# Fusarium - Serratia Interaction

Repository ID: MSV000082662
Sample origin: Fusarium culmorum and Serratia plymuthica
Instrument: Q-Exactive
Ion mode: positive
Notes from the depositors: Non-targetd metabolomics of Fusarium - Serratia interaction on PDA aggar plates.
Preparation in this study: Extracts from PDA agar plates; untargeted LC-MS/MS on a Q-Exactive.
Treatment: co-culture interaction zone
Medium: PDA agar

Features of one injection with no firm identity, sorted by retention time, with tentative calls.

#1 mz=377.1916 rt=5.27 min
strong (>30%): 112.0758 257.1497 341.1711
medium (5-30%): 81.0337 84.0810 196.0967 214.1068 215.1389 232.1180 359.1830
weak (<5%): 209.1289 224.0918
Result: C16H29N2O8+; most likely C16H28N2O8 as [M+H]+. No structure assigned. Confidence 0.75.
Peak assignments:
81.0337 = C5H5O+
84.0810 = C5H10N+
112.0758 = C6H10NO+
196.0967 = C10H14NO3+
209.1289 = C11H17N2O2+
214.1068 = C10H16NO4+
215.1389 = C10H19N2O3+
232.1180 = C10H18NO5+
257.1497 = C12H21N2O4+
341.1711 = C16H25N2O6+ loss of 2 H2O
359.1830 = C16H27N2O7+ loss of H2O

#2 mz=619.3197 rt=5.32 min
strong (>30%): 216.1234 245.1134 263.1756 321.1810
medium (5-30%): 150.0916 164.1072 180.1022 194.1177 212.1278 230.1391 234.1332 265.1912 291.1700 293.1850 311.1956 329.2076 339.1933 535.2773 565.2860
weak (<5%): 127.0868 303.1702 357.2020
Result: Precursor loses 3 H2O to 565.2860. Fragments with one fitting formula: 150.0916 C9H12NO+. Formula: undetermined. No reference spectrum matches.

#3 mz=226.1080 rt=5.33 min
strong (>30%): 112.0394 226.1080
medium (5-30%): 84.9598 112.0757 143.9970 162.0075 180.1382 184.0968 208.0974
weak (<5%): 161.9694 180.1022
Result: Ion formula probably C11H16NO4+. Another ion of the same compound would help confirm this. Confidence 0.86.
Peak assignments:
112.0394 = C5H6NO2+
112.0757 = C6H10NO+
180.1022 = C10H14NO2+ loss of CH2O2
184.0968 = C9H14NO3+ loss of C2H2O
208.0974 = C11H14NO3+ loss of H2O
226.1080 = C11H16NO4+ (precursor)

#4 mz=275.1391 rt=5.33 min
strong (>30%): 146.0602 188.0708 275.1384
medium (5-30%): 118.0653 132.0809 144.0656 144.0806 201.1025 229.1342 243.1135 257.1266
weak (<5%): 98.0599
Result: [M+H]+ of C15H18N2O3; a weak lead is 3-(1H-indol-3-yl)-2-(2-methylpropanamido)propanoic acid, CC(C)C(=O)NC(Cc1c[nH]c2ccccc12)C(=O)O or something close to it. Confidence 0.52.
Peak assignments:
98.0599 = C5H8NO+
118.0653 = C8H8N+
132.0809 = C9H10N+
144.0656 = C6H10NO3+
144.0806 = C10H10N+
146.0602 = C9H8NO+
188.0708 = C11H10NO2+ loss of C4H9NO
201.1025 = C12H13N2O+ loss of C3H6O2
229.1342 = C14H17N2O+ loss of CH2O2
243.1135 = C14H15N2O2+ loss of CH4O
275.1384 = C15H19N2O3+ (precursor)

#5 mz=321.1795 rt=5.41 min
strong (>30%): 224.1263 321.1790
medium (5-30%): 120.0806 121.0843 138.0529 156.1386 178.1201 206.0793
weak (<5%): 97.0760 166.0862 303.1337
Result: Ion formula probably C15H26N2NaO4+. Confidence 0.70.
Peak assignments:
97.0760 = C5H9N2+
120.0806 = C8H10N+
138.0529 = C5H9NNaO2+
156.1386 = C9H18NO+
166.0862 = C9H12NO2+
178.1201 = C9H17NNaO+
206.0793 = C9H13NNaO3+
224.1263 = C10H19NNaO3+ loss of C5H7NO
321.1790 = C15H26N2NaO4+ (precursor)

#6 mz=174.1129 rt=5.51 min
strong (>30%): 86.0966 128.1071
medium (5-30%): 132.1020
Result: [M+H]+ of C8H15NO3; a weak lead is N-acetyl-l-leucine, CC(=O)NC(CC(C)C)C(=O)O or something close to it. Confidence 0.63.
Peak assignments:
86.0966 = C5H12N+ loss of C3H4O3
128.1071 = C7H14NO+ loss of CH2O2
132.1020 = C6H14NO2+ loss of C2H2O
Possible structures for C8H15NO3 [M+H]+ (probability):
N-acetyl-l-leucine, CC(=O)NC(CC(C)C)C(=O)O: 0.63
N-Acetyl-allo-isoleucine, CCC(C)C(NC(C)=O)C(=O)O: 0.06
N-acetyl-d-norleucine, CCCCC(NC(C)=O)C(=O)O: 0.06
not listed: 0.25

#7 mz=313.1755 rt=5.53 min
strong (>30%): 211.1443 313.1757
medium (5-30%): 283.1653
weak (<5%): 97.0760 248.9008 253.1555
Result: Precursor loses CH2O to 283.1653. Candidate ion formulas, none certain: C15H25N2O5+ (68% of fragment height). Top candidate: [M+H]+ of C15H24N2O5. Assuming C15H25N2O5+: fragments: 283.1653 C14H23N2O4+, 253.1555 C13H21N2O3+, 211.1443 C11H19N2O2+, 97.0760 C5H9N2+. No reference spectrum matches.

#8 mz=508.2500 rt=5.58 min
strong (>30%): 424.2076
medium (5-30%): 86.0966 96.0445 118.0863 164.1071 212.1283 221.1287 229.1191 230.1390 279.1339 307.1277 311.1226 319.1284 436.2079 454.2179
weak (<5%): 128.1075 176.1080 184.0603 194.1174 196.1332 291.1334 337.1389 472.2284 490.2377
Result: Precursor loses 3 H2O to 454.2179. Fragments with one fitting formula: 118.0863 C5H12NO2+, 96.0445 C5H6NO+, 86.0966 C5H12N+. Possible markers: 86.0966 (leucine or isoleucine immonium). Formula: undetermined. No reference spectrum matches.

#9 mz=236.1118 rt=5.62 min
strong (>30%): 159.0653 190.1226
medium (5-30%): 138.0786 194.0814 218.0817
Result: C9H18NO6+; most likely C9H14O6 as [M+NH4]+. No structure assigned. This scan alone may not settle the call. Confidence 0.91.
Peak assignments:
159.0653 = C7H11O4+ loss of C2H7NO2
Possible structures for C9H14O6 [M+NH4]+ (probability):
triacetin, CC(=O)OCC(COC(C)=O)OC(C)=O: 0.22
1,1-diacetyloxypropan-2-yl acetate, CC(=O)OC(C)C(OC(C)=O)OC(C)=O: 0.08
6-(acetyloxymethoxy)-6-oxohexanoic acid, CC(=O)OCOC(=O)CCCCC(=O)O: 0.08
3,3-diacetyloxypropyl acetate, CC(=O)OCCC(OC(C)=O)OC(C)=O: 0.05
not listed: 0.57

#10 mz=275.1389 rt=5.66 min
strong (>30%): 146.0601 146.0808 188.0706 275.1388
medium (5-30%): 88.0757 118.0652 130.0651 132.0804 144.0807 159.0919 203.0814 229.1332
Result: [M+H]+ of C15H18N2O3; a weak lead is 3-(1H-indol-3-yl)-2-(2-methylpropanamido)propanoic acid, CC(C)C(=O)NC(Cc1c[nH]c2ccccc12)C(=O)O or something close to it. Confidence 0.52.
Peak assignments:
88.0757 = C4H10NO+
118.0652 = C8H8N+
130.0651 = C9H8N+
132.0804 = C9H10N+
144.0807 = C10H10N+
146.0601 = C9H8NO+
146.0808 = C6H12NO3+
159.0919 = C10H11N2+
188.0706 = C11H10NO2+ loss of C4H9NO
203.0814 = C11H11N2O2+ loss of C4H8O
229.1332 = C14H17N2O+ loss of CH2O2
275.1388 = C15H19N2O3+ (precursor)

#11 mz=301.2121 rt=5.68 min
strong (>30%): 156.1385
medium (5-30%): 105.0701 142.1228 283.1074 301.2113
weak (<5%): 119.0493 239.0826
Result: C15H29N2O4+; most likely C15H28N2O4 as [M+H]+. No structure assigned. Confidence 0.87.
Peak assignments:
105.0701 = C8H9+
119.0493 = C8H7O+
142.1228 = C8H16NO+
156.1385 = C9H18NO+
301.2113 = C15H29N2O4+ (precursor)

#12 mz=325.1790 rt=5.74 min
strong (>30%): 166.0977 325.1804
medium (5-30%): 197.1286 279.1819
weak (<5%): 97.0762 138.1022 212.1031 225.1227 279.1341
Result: Fragments with one fitting formula: 138.1022 C7H12N3+, 97.0762 C5H9N2+. Formula: undetermined. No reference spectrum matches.

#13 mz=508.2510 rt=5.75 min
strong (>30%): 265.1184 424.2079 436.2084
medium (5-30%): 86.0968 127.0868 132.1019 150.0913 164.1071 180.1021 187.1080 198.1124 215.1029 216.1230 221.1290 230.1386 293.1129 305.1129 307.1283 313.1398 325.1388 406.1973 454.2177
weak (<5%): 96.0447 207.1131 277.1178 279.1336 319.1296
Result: Precursor loses 3 H2O to 454.2177. Fragments with one fitting formula: 127.0868 C6H11N2O+, 86.0968 C5H12N+. Possible markers: 86.0968 (leucine or isoleucine immonium). Formula: undetermined. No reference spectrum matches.

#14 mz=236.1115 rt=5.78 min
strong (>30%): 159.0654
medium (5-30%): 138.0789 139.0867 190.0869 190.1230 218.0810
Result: [M+NH4]+ of C9H14O6, probably triacetin, CC(=O)OCC(COC(C)=O)OC(C)=O. This scan alone may not settle the call. Confidence 0.82.
Peak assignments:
159.0654 = C7H11O4+ loss of C2H7NO2
Possible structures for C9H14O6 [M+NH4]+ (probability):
triacetin, CC(=O)OCC(COC(C)=O)OC(C)=O: 0.82
not listed: 0.18

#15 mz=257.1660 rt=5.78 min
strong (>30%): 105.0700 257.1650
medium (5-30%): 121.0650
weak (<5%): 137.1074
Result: C16H21N2O+; most likely C16H20N2O as [M+H]+. No structure assigned. Confidence 0.75.
Peak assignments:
105.0700 = C8H9+
121.0650 = C8H9O+
137.1074 = C8H13N2+
257.1650 = C16H21N2O+ (precursor)

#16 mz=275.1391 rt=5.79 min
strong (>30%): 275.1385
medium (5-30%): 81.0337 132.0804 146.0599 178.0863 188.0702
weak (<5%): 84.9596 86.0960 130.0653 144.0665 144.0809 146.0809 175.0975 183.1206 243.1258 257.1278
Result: C15H19N2O3+; most likely C15H18N2O3 as [M+H]+. No structure assigned. This scan alone may not settle the call. Confidence 0.81.
Peak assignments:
81.0337 = C5H5O+
86.0960 = C5H12N+
130.0653 = C9H8N+
132.0804 = C9H10N+
144.0665 = C6H10NO3+
144.0809 = C10H10N+
146.0599 = C9H8NO+
146.0809 = C6H12NO3+
178.0863 = C10H12NO2+ loss of C5H7NO
188.0702 = C11H10NO2+ loss of C4H9NO
257.1278 = C15H17N2O2+ loss of H2O
275.1385 = C15H19N2O3+ (precursor)

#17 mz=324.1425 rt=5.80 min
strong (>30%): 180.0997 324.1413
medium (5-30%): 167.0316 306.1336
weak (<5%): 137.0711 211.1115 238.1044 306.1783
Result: Ion formula probably C14H23NNaO6+. Confidence 0.61.
Peak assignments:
167.0316 = C6H8NaO4+
180.0997 = C8H15NNaO2+
238.1044 = C10H17NNaO4+ loss of C4H6O2
324.1413 = C14H23NNaO6+ (precursor)

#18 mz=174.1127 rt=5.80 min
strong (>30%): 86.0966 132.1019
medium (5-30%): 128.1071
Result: [M+H]+ of C8H15NO3; a weak lead is N-acetyl-l-leucine, CC(=O)NC(CC(C)C)C(=O)O or something close to it. Class: Carboxylic acids and derivatives. Confidence 0.63.
Peak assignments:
86.0966 = C5H12N+ loss of C3H4O3
128.1071 = C7H14NO+ loss of CH2O2
132.1019 = C6H14NO2+ loss of C2H2O
Possible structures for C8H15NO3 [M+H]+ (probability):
N-acetyl-l-leucine, CC(=O)NC(CC(C)C)C(=O)O: 0.63
N-Acetyl-allo-isoleucine, CCC(C)C(NC(C)=O)C(=O)O: 0.06
N-acetyl-d-norleucine, CCCCC(NC(C)=O)C(=O)O: 0.06
not listed: 0.25

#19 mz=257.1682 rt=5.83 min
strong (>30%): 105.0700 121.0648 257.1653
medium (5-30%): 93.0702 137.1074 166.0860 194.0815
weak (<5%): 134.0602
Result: Candidate ion formulas, none certain: C13H25N2OS+ (81% of fragment height). Top candidate: [M+H]+ of C13H24N2OS. Assuming C13H25N2OS+: fragments: 137.1074 C8H13N2+, 134.0602 C8H8NO+, 121.0648 C8H9O+, 105.0700 C8H9+, 93.0702 C7H9+. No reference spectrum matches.
